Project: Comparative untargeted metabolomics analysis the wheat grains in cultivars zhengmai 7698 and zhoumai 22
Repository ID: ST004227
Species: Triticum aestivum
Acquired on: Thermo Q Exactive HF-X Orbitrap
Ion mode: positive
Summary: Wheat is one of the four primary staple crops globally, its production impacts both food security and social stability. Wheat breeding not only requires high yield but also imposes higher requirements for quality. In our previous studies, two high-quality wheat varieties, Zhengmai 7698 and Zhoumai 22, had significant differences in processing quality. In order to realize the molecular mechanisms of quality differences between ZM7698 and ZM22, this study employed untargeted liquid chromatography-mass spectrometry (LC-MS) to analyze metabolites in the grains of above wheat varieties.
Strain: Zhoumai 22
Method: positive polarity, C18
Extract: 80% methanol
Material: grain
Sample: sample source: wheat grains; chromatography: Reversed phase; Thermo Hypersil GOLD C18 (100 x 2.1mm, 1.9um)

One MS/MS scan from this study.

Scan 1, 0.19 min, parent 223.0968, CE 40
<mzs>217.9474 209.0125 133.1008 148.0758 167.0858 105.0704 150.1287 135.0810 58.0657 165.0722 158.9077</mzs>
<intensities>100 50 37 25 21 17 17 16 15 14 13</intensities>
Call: Low-mass fragments fit 135.0810 C9H11O+, 105.0704 C8H9+, 58.0657 C3H8N+. The spectrum may be mixed.
